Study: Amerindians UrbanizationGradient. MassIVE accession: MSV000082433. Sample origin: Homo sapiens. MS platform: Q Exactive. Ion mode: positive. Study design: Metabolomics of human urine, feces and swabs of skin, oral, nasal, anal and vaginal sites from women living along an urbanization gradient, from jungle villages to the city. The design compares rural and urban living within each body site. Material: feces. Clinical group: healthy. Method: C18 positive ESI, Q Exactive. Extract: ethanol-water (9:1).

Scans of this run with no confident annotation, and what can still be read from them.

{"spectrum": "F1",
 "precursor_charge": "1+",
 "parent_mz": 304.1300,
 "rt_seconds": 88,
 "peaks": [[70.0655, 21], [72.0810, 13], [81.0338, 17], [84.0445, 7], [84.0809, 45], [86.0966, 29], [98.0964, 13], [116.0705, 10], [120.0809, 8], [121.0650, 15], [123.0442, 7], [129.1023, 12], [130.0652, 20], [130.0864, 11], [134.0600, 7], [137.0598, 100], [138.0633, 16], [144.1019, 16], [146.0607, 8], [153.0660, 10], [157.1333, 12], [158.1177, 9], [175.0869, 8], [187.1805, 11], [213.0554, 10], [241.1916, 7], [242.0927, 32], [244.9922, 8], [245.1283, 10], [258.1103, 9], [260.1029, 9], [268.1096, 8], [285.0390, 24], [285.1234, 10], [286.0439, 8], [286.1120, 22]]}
Fragments with one fitting formula: 130.0652 C9H8N+, 120.0809 C8H10N+, 116.0705 C5H10NO2+, 98.0964 C6H12N+, 86.0966 C5H12N+, 84.0809 C5H10N+, 84.0445 C4H6NO+, 81.0338 C5H5O+, 72.0810 C4H10N+, 70.0655 C4H8N+. Commonly read as 130.0652 (indole methylene), 86.0966 (leucine or isoleucine immonium), 84.0809 (lysine or pipecolate immonium), though other structures fit.

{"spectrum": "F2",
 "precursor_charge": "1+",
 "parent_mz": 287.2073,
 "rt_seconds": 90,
 "peaks": [[70.0655, 27, "C4H8N+"], [71.0495, 4, "C4H7O+"], [71.0607, 4, "C3H7N2+"], [72.0811, 22, "C4H10N+"], [81.0338, 7, "C5H5O+"], [84.0809, 22, "C5H10N+"], [86.0966, 35, "C5H12N+"], [98.0966, 4, "C6H12N+"], [100.0756, 4, "C5H10NO+"], [111.0443, 4, "C6H7O2+"], [114.0915, 5, "C6H12NO+"], [115.0867, 16, "C5H11N2O+"], [116.0707, 37, "C5H10NO2+"], [121.0649, 5, "C8H9O+"], [126.0916, 5, "C7H12NO+"], [127.0869, 5, "C6H11N2O+"], [128.0704, 5, "C6H10NO2+"], [128.1070, 29, "C7H14NO+"], [129.1021, 6, "C6H13N2O+"], [137.0594, 4, "C8H9O2+"], [140.0813, 4, "C6H10N3O+"], [142.1228, 7, "C8H16NO+"], [143.1172, 6, "C7H15N2O+"], [144.1021, 9, "C7H14NO2+"], [144.1385, 4, "C8H18NO+"], [155.0814, 4, "C7H11N2O2+"], [156.1383, 5, "C9H18NO+"], [158.0923, 6, "C6H12N3O2+"], [193.1338, 6, "C11H17N2O+ loss of C2H10N2O2"], [199.1442, 7, "C10H19N2O2+ loss of C3H8N2O"], [200.1282, 27, "C10H18NO3+ loss of C3H9N3"], [203.1510, 16, "C8H19N4O2+ loss of C5H8O"], [269.1967, 10, "C13H25N4O2+ loss of H2O"], [270.0762, 23], [273.0986, 6], [287.2073, 100, "C13H27N4O3+ (precursor)"]]}
Ion C13H27N4O3+, likely [M+H]+ of C13H26N4O3; structure open.
Chance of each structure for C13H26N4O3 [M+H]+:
- 0.10 CCCCC(=O)NC(CCCNC(=NC)NC)C(=O)O (in silico)
- 0.90 not listed

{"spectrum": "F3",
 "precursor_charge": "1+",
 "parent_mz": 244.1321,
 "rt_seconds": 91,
 "peaks": [[69.0702, 1], [70.0655, 2, "C4H8N+"], [71.0494, 1], [72.0810, 2, "C4H10N+"], [81.0336, 1], [81.0700, 1], [83.0492, 1], [84.0447, 1], [84.0809, 9, "C5H10N+"], [85.0650, 1], [86.0965, 16, "C5H12N+"], [95.0858, 1], [99.0442, 1], [102.0914, 5, "C5H12NO+"], [107.0729, 1], [107.0851, 1], [121.0649, 2, "C8H9O+"], [123.0439, 1], [123.1169, 2, "C9H15+"], [128.1068, 1], [129.1022, 1], [137.0598, 1], [149.0605, 2, "C9H9O2+ loss of C6H9N"], [149.1074, 40], [165.0913, 1], [180.1014, 1], [185.0709, 3], [197.1291, 1], [198.1480, 1], [200.9985, 1], [209.0806, 1], [210.0037, 3], [214.0863, 5, "C13H12NO2+ loss of C2H6"], [229.1098, 23, "C14H15NO2+•"], [230.1120, 1], [244.1331, 100, "C15H18NO2+ (precursor)"]]}
Composition C15H18NO2+; not identified further.
Chance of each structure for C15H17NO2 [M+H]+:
- 0.11 4-methoxy-N-(4-methoxyphenyl)-N-methylaniline, COc1ccc(N(C)c2ccc(OC)cc2)cc1
- 0.89 not listed

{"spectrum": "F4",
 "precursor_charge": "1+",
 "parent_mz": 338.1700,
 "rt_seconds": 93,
 "peaks": [[70.0655, 14, "C4H8N+"], [72.0811, 12, "C4H10N+"], [81.0337, 7, "C5H5O+"], [84.0809, 37, "C5H10N+"], [86.0965, 26, "C5H12N+"], [96.0444, 8, "C5H6NO+"], [110.0712, 12, "C5H8N3+"], [116.0707, 8, "C5H10NO2+"], [118.0862, 8, "C5H12NO2+"], [120.0808, 9, "C8H10N+"], [121.0647, 35, "C8H9O+"], [124.0758, 6, "C7H10NO+"], [129.1021, 10, "C6H13N2O+"], [130.0863, 13, "C6H12NO2+"], [136.0758, 12, "C8H10NO+"], [138.0914, 16, "C8H12NO+"], [145.0970, 14, "C6H13N2O2+"], [148.1118, 7, "C10H14N+"], [150.0553, 7, "C8H8NO2+"], [154.0862, 9, "C8H12NO2+"], [156.0773, 7, "C6H10N3O2+"], [164.0707, 16, "C9H10NO2+"], [165.0659, 56, "C8H9N2O2+"], [166.0855, 7, "C9H12NO2+"], [173.0930, 6, "C7H13N2O3+"], [177.0546, 26, "C10H9O3+"], [180.0772, 20, "C8H10N3O2+"], [182.0811, 18, "C9H12NO3+"], [183.0764, 100, "C8H11N2O3+"], [219.0647, 7, "C12H11O4+"], [234.1241, 34, "C12H16N3O2+"], [235.1268, 8], [251.0911, 19, "C13H15O5+ loss of C3H9N3"], [265.1543, 23, "C14H21N2O3+ loss of C2H3NO2"], [321.1458, 9, "C16H21N2O5+ loss of NH3"], [338.1680, 44, "C16H24N3O5+ (precursor)"]]}
Tentative composition C16H24N3O5+.

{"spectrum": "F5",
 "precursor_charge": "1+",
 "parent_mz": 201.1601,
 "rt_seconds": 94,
 "peaks": [[71.0495, 11, "C4H7O+"], [72.0811, 5, "C4H10N+"], [81.0701, 10, "C6H9+"], [84.0809, 5, "C5H10N+"], [85.0649, 5, "C5H9O+"], [86.0965, 36, "C5H12N+"], [93.0700, 8, "C7H9+"], [95.0491, 5, "C6H7O+"], [95.0856, 16, "C7H11+"], [97.0649, 8, "C6H9O+"], [99.0441, 100, "C5H7O2+"], [109.0648, 6, "C7H9O+ loss of C3H12N2O"], [109.1013, 8, "C8H13+ loss of C2H8N2O2"], [114.0914, 11, "C6H12NO+ loss of C4H9NO"], [119.0856, 9, "C9H11+ loss of CH10N2O2"], [123.0804, 20, "C8H11O+ loss of C2H10N2O"], [125.0598, 14], [127.0754, 21, "C7H11O2+ loss of C3H10N2"], [128.1070, 28, "C7H14NO+ loss of C3H7NO"], [131.1180, 8, "C6H15N2O+ loss of C4H6O"], [137.0600, 5], [137.0961, 26, "C9H13O+ loss of CH8N2O"], [141.0548, 11], [141.0910, 15, "C8H13O2+ loss of C2H8N2"], [142.1227, 14, "C8H16NO+ loss of C2H5NO"], [145.1336, 42, "C7H17N2O+ loss of C3H4O"], [147.0805, 8], [155.1067, 30, "C9H15O2+ loss of CH6N2"], [156.0478, 5], [159.1494, 14, "C8H19N2O+ loss of C2H2O"], [165.0547, 6], [165.0911, 33], [183.0663, 9], [183.1017, 57], [184.0793, 24], [201.1598, 14, "C10H21N2O2+ (precursor)"]]}
[M+H]+ of C10H20N2O2; a weak lead is N,n'-diacetyl-1,6-diaminohexane, CC(=O)NCCCCCCNC(C)=O or something close to it.

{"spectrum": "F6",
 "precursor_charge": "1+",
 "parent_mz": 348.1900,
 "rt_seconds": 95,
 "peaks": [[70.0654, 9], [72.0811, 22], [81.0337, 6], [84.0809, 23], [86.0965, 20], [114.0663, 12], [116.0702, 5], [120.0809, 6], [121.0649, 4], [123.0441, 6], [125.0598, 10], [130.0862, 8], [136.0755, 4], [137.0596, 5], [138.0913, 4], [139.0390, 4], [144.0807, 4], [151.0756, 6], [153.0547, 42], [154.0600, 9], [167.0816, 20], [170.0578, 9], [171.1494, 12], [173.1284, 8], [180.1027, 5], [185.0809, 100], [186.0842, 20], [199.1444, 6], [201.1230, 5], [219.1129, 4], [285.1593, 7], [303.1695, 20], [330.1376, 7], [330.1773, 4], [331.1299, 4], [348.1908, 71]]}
Formula candidates: C18H26N3O4+ 0.21. Mass differences fit CH3NO to 303.1695. Fragments with one fitting formula: 120.0809 C8H10N+, 116.0702 C5H10NO2+, 86.0965 C5H12N+, 84.0809 C5H10N+, 72.0811 C4H10N+, 70.0654 C4H8N+. Commonly read as 86.0965 (leucine or isoleucine immonium), 84.0809 (lysine or pipecolate immonium), though other structures fit.

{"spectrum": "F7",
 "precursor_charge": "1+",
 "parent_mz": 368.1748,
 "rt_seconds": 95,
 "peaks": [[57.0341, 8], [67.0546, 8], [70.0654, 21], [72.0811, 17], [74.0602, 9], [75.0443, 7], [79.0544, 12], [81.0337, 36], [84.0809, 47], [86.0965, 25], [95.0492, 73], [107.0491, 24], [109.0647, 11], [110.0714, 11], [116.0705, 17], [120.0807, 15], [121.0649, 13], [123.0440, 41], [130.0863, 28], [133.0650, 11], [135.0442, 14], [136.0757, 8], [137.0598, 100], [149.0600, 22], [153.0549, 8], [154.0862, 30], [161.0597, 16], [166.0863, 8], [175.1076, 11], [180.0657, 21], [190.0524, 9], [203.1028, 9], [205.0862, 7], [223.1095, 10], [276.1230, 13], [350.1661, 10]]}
Mass differences fit H2O to 350.1661. Fragments with one fitting formula: 153.0549 C8H9O3+, 120.0807 C8H10N+, 116.0705 C5H10NO2+, 86.0965 C5H12N+, 84.0809 C5H10N+, 79.0544 C6H7+, 75.0443 C3H7O2+, 74.0602 C3H8NO+, 72.0811 C4H10N+, 70.0654 C4H8N+, 67.0546 C5H7+, 57.0341 C3H5O+. Commonly read as 86.0965 (leucine or isoleucine immonium), 84.0809 (lysine or pipecolate immonium), 70.0654 (proline immonium), though other structures fit.

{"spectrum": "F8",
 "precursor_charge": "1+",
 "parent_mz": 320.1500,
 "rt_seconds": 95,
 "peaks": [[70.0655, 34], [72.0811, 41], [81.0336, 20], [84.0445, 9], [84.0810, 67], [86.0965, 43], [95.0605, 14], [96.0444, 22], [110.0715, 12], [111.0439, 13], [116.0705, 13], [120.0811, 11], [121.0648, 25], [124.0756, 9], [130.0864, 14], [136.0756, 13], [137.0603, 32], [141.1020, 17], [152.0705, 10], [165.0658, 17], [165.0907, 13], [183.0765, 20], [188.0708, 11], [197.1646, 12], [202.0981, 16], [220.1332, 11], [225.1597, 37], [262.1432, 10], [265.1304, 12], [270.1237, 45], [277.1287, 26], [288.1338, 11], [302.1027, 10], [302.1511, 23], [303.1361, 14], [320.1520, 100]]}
Fragments with one fitting formula: 120.0811 C8H10N+, 116.0705 C5H10NO2+, 95.0605 C5H7N2+, 86.0965 C5H12N+, 84.0810 C5H10N+, 84.0445 C4H6NO+, 72.0811 C4H10N+, 70.0655 C4H8N+. Commonly read as 120.0811 (phenylalanine immonium), 86.0965 (leucine or isoleucine immonium), 84.0810 (lysine or pipecolate immonium), though other structures fit.

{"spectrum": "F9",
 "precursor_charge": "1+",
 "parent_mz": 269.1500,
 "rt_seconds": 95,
 "peaks": [[70.0655, 49, "C4H8N+"], [72.0811, 28, "C4H10N+"], [81.0337, 23, "C5H5O+"], [81.0701, 15, "C6H9+"], [84.0809, 100, "C5H10N+"], [86.0965, 46, "C5H12N+"], [98.0600, 14, "C5H8NO+"], [105.0698, 28, "C8H9+"], [110.0715, 21], [114.0663, 14], [121.0648, 29, "C8H9O+"], [123.0440, 21, "C7H7O2+"], [123.0801, 12, "C8H11O+"], [124.0757, 26, "C7H10NO+"], [125.0598, 14, "C7H9O2+"], [126.0914, 14, "C7H12NO+"], [130.0864, 27, "C6H12NO2+"], [133.0652, 15, "C9H9O+"], [134.0965, 33, "C9H12N+"], [136.0754, 16, "C8H10NO+"], [137.0591, 12, "C8H9O2+"], [148.1118, 13, "C10H14N+"], [149.0600, 25, "C9H9O2+"], [150.0916, 13, "C9H12NO+"], [152.0702, 13, "C8H10NO2+"], [159.0802, 19, "C11H11O+"], [160.0758, 43, "C10H10NO+"], [164.1070, 45, "C10H14NO+"], [197.1288, 21, "C10H17N2O2+ loss of C3H4O2"], [222.1124, 17, "C12H16NO3+ loss of CH5NO"], [223.1450, 19, "C12H19N2O2+ loss of CH2O2"], [227.1395, 40, "C11H19N2O3+ loss of C2H2O"], [250.1071, 25], [250.1437, 46], [251.1397, 20, "C13H19N2O3+ loss of H2O"], [269.1485, 99, "C13H21N2O4+ (precursor)"]]}
Tentative composition C13H21N2O4+.

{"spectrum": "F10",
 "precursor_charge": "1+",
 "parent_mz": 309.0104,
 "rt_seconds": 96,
 "peaks": [[70.0655, 16], [72.0811, 9], [81.0338, 4], [84.0809, 34], [85.0649, 5], [86.0966, 17], [96.0443, 7, "C5H6NO+"], [102.0915, 5], [110.0603, 3], [116.0706, 7], [120.0809, 5], [121.0648, 7, "C8H9O+"], [129.1023, 5], [130.0863, 24], [131.0490, 4], [139.0393, 4], [162.0121, 19, "C7H4N3S+"], [179.1180, 5], [184.1082, 17], [190.0070, 10], [195.1121, 6], [204.1019, 22], [206.1178, 3], [208.0291, 5], [220.1207, 7], [233.0128, 96, "C9H5N4O2S+ loss of C2H4OS"], [234.0187, 7], [247.0286, 7, "C10H7N4O2S+ loss of CH2OS"], [250.1073, 42], [261.0074, 100], [262.0132, 8], [263.1383, 3], [280.0078, 4], [291.1345, 8], [291.1713, 4], [309.0107, 41, "C11H9N4O3S2+ (precursor)"]]}
Tentative composition C11H9N4O3S2+. This ion alone may not settle the call.

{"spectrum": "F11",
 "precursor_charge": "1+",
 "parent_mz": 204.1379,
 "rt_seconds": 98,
 "peaks": [[55.0548, 13, "C4H7+"], [62.0605, 9, "C2H8NO+"], [69.0702, 32, "C5H9+"], [72.0811, 30, "C4H10N+"], [74.0602, 9, "C3H8NO+"], [81.0337, 9, "C5H5O+"], [81.0701, 18, "C6H9+"], [83.0493, 11, "C5H7O+"], [83.0857, 23, "C6H11+"], [84.0809, 25, "C5H10N+"], [86.0966, 100, "C5H12N+"], [91.0543, 43, "C7H7+"], [93.0699, 15, "C7H9+"], [95.0856, 12, "C7H11+"], [120.0662, 11], [120.0808, 35, "C8H10N+ loss of C5H8O"], [121.1012, 11], [123.0679, 22, "C7H9NO+•"], [123.0804, 32, "C8H11O+ loss of C5H7N"], [124.0759, 35, "C7H10NO+ loss of C6H8"], [129.1023, 26], [134.0965, 18, "C9H12N+ loss of C4H6O"], [136.0758, 12, "C8H10NO+ loss of C5H8"], [138.0911, 10, "C8H12NO+ loss of C5H6"], [139.0756, 10], [141.0907, 9], [144.1384, 20], [148.0757, 11, "C9H10NO+ loss of C4H8"], [151.0755, 28], [168.1388, 15], [169.0860, 19], [175.0750, 9], [183.1131, 12], [186.1495, 10], [187.0975, 17], [204.1386, 96, "C13H18NO+ (precursor)"]]}
Tentative composition C13H18NO+.
Chance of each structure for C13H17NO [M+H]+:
- 0.10 2-phenyl-1-piperidin-1-ylethanone, O=C(Cc1ccccc1)N1CCCCC1
- 0.90 not listed

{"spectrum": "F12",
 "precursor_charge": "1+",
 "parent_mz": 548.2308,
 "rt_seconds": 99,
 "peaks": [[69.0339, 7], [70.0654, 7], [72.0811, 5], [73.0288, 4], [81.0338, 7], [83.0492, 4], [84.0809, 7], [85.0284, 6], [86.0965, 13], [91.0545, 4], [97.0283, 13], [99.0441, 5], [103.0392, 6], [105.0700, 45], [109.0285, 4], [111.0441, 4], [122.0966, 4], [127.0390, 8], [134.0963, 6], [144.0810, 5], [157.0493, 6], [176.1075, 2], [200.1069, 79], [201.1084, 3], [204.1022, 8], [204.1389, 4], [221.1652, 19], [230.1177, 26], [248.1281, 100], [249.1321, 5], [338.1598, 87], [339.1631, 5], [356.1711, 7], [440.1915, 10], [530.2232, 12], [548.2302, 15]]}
Formula candidates: C24H38NO13+ 0.60; C28H38NO8S+ 0.18. Assuming C24H38NO13+: peaks explained: 530.2232 C24H36NO12+, 440.1915 C21H30NO9+, 356.1711 C17H26NO7+, 338.1598 C17H24NO6+, 248.1281 C14H18NO3+, 230.1177 C14H16NO2+, 204.1389 C13H18NO+, 204.1022 C12H14NO2+, 200.1069 C13H14NO+, 157.0493 C7H9O4+, 144.0810 C10H10N+, 134.0963 C9H12N+, 127.0390 C6H7O3+, 122.0966 C8H12N+, 111.0441 C6H7O2+, 109.0285 C6H5O2+, 105.0700 C8H9+, 103.0392 C4H7O3+, 99.0441 C5H7O2+, 97.0283 C5H5O2+, 91.0545 C7H7+, 86.0965 C5H12N+, 85.0284 C4H5O2+, 84.0809 C5H10N+, 81.0338 C5H5O+, 72.0811 C4H10N+, 70.0654 C4H8N+, 69.0339 C4H5O+. Mass differences fit H2O to 530.2232.

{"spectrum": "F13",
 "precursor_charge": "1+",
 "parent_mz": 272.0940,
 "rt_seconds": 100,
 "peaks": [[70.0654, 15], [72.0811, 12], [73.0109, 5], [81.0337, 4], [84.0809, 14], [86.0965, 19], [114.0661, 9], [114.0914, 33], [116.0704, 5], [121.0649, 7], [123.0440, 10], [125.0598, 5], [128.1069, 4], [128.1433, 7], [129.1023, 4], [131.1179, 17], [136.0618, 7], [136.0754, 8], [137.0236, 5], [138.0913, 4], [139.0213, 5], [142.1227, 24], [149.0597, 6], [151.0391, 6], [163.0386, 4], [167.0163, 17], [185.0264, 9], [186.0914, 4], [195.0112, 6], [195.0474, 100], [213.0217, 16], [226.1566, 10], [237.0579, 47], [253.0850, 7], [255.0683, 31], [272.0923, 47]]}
Formula candidates: C12H18NO4S+ 0.30. Mass differences fit NH3 to 255.0683, H2O + NH3 to 237.0579, C3H9N to 213.0217. Fragments with one fitting formula: 86.0965 C5H12N+, 84.0809 C5H10N+, 72.0811 C4H10N+, 70.0654 C4H8N+. Commonly read as 86.0965 (leucine or isoleucine immonium), 70.0654 (proline immonium), though other structures fit.

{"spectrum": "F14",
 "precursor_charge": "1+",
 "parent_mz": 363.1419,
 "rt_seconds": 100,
 "peaks": [[70.0655, 5], [72.0810, 4], [81.0337, 3], [84.0809, 9], [86.0965, 6], [110.0712, 4], [111.0441, 3], [116.0709, 2], [120.0809, 4], [121.0649, 4, "C8H9O+"], [123.0441, 5, "C7H7O2+"], [130.0862, 3], [137.0596, 4], [138.0912, 4], [139.0391, 3], [151.0755, 3], [154.1226, 5], [156.0761, 2], [167.0703, 100, "C9H11O3+"], [168.0739, 3], [180.1013, 3], [181.0490, 4, "C9H9O4+"], [191.0699, 5, "C11H11O3+"], [193.0495, 11, "C10H9O4+"], [194.0530, 2], [210.0761, 3], [219.1494, 16], [220.1531, 4], [313.1070, 4, "C18H17O5+ loss of CH6O2"], [345.1435, 2], [346.1382, 2], [346.1712, 3]]}
Tentative composition C19H23O7+. This scan alone may not settle the call.

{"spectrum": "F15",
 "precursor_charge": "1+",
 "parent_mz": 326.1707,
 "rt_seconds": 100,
 "peaks": [[70.0646, 6, "C4H8N+"], [71.0849, 3], [72.0802, 6, "C4H10N+"], [84.0799, 7, "C5H10N+"], [86.0956, 6, "C5H12N+"], [95.0604, 3], [98.0954, 3], [110.0713, 13, "C5H8N3+"], [116.0705, 3], [141.1022, 3], [184.0430, 2], [233.0128, 16], [253.1547, 4, "C13H21N2O3+ loss of C2H3NO2"], [261.0075, 22], [262.1548, 7, "C14H20N3O2+ loss of CH2O2 + H2O"], [265.1543, 7, "C14H21N2O3+ loss of CH3NO2"], [280.1651, 100, "C14H22N3O3+ loss of CH2O2"], [281.1727, 4], [282.1813, 3], [308.1511, 2], [309.0104, 14], [326.1715, 77, "C15H24N3O5+ (precursor)"]]}
Ion C15H24N3O5+, likely [M+H]+ of C15H23N3O5; structure open.
Chance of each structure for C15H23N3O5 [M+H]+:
- 0.13 O=C(O)CCCCCCCC(=O)NC(Cc1cnc[nH]1)C(=O)O (in silico)
- 0.87 not listed

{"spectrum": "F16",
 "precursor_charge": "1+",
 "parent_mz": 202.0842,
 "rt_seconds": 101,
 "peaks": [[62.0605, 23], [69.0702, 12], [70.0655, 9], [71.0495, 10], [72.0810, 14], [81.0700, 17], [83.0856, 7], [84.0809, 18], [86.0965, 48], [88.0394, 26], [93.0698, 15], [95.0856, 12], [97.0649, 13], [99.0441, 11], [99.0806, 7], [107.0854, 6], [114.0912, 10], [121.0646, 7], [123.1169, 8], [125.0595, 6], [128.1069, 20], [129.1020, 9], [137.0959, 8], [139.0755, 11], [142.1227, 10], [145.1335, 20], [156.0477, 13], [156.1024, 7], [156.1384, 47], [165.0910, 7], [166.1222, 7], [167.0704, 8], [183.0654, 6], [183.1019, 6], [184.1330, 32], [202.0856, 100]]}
Fragments with one fitting formula: 107.0854 C8H11+, 95.0856 C7H11+, 93.0698 C7H9+, 88.0394 C3H6NO2+, 84.0809 C5H10N+, 83.0856 C6H11+, 81.0700 C6H9+, 72.0810 C4H10N+, 71.0495 C4H7O+, 70.0655 C4H8N+, 69.0702 C5H9+, 62.0605 C2H8NO+. Commonly read as 84.0809 (lysine or pipecolate immonium), 70.0655 (proline immonium), though other structures fit.
